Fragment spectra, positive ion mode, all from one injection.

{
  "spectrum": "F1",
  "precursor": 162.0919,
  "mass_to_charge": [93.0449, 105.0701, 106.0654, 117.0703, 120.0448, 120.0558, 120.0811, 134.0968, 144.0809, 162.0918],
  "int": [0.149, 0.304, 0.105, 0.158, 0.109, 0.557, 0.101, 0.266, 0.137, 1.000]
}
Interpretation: C10H12NO+; most likely C10H11NO as [M+H]+. No structure assigned. CE 40.
Peak formulas, by exact mass: 105.0701 C8H9+ (loss of C2H3NO) | 106.0654 C7H8N+ (loss of C3H4O) | 117.0703 C9H9+ (loss of CH3NO) | 120.0448 C7H6NO+ (loss of C3H6) | 120.0811 C8H10N+ (loss of C2H2O) | 134.0968 C9H12N+ (loss of CO) | 144.0809 C10H10N+ (loss of H2O) | 162.0918 C10H12NO+ (precursor)

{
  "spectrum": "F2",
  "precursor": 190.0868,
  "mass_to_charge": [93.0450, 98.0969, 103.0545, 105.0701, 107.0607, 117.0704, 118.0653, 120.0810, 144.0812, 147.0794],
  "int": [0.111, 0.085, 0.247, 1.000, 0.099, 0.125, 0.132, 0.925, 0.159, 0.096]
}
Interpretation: C11H12NO2+; most likely C11H11NO2 as [M+H]+. No structure assigned. CE 60.
Peak formulas, by exact mass: 103.0545 C8H7+ (loss of C3H5NO2) | 105.0701 C8H9+ (loss of C3H3NO2) | 117.0704 C9H9+ (loss of C2H3NO2) | 118.0653 C8H8N+ (loss of C3H4O2) | 120.0810 C8H10N+ (loss of C3H2O2) | 144.0812 C10H10N+ (loss of CH2O2)

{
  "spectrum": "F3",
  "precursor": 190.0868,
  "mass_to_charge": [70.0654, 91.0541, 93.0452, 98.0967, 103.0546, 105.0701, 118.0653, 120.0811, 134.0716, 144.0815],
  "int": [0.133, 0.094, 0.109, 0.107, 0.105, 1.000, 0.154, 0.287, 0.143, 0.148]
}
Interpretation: C11H12NO2+; most likely C11H11NO2 as [M+H]+. No structure assigned. CE 60.
Peak formulas, by exact mass: 70.0654 C4H8N+ | 91.0541 C7H7+ (loss of C4H5NO2) | 103.0546 C8H7+ (loss of C3H5NO2) | 105.0701 C8H9+ (loss of C3H3NO2) | 118.0653 C8H8N+ (loss of C3H4O2) | 120.0811 C8H10N+ (loss of C3H2O2) | 144.0815 C10H10N+ (loss of CH2O2)

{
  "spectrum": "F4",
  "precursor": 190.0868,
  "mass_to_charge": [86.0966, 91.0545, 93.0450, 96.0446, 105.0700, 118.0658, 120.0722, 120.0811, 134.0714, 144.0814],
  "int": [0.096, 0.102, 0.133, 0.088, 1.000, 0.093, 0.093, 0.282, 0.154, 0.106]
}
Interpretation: C11H12NO2+; most likely C11H11NO2 as [M+H]+. No structure assigned. A better scan would help confirm this. CE 60.
Peak formulas, by exact mass: 91.0545 C7H7+ (loss of C4H5NO2) | 96.0446 C5H6NO+ (loss of C6H6O) | 105.0700 C8H9+ (loss of C3H3NO2) | 118.0658 C8H8N+ (loss of C3H4O2) | 120.0811 C8H10N+ (loss of C3H2O2) | 144.0814 C10H10N+ (loss of CH2O2)

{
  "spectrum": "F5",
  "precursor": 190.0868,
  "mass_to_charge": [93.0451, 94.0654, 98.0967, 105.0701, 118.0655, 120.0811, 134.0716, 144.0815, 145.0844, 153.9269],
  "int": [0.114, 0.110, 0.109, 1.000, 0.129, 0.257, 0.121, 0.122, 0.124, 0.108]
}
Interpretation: C11H12NO2+; most likely C11H11NO2 as [M+H]+. No structure assigned. CE 60.
Peak formulas, by exact mass: 94.0654 C6H8N+ (loss of C5H4O2) | 105.0701 C8H9+ (loss of C3H3NO2) | 118.0655 C8H8N+ (loss of C3H4O2) | 120.0811 C8H10N+ (loss of C3H2O2) | 144.0815 C10H10N+ (loss of CH2O2)

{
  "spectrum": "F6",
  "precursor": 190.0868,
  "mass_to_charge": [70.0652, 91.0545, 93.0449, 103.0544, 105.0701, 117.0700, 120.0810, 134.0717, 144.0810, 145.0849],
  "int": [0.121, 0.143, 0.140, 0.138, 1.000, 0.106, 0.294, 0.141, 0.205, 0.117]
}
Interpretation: C11H12NO2+; most likely C11H11NO2 as [M+H]+. No structure assigned. CE 60.
Peak formulas, by exact mass: 70.0652 C4H8N+ | 91.0545 C7H7+ (loss of C4H5NO2) | 103.0544 C8H7+ (loss of C3H5NO2) | 105.0701 C8H9+ (loss of C3H3NO2) | 117.0700 C9H9+ (loss of C2H3NO2) | 120.0810 C8H10N+ (loss of C3H2O2) | 144.0810 C10H10N+ (loss of CH2O2)

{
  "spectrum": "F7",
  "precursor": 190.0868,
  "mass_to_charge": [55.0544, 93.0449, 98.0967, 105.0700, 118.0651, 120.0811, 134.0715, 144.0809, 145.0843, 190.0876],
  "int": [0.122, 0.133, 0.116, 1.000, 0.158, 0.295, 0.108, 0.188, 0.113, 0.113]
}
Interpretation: C11H12NO2+; most likely C11H11NO2 as [M+H]+. No structure assigned. CE 60.
Peak formulas, by exact mass: 55.0544 C4H7+ | 105.0700 C8H9+ (loss of C3H3NO2) | 118.0651 C8H8N+ (loss of C3H4O2) | 120.0811 C8H10N+ (loss of C3H2O2) | 144.0809 C10H10N+ (loss of CH2O2) | 190.0876 C11H12NO2+ (precursor)

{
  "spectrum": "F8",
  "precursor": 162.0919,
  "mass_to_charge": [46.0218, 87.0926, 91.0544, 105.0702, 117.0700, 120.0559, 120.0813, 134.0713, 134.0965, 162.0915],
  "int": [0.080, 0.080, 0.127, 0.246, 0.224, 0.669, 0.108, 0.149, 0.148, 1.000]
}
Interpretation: C10H12NO+; most likely C10H11NO as [M+H]+. No structure assigned. CE 40.

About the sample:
Sample origin: Bacteroides uniformis
Mass spectrometer: Thermo Orbitrap Exploris 480
Strain: strain E9
Medium: tryptic soy broth
Material: culture supernatant
This injection: sample source: Human gut bacteria; condition: Control
Project: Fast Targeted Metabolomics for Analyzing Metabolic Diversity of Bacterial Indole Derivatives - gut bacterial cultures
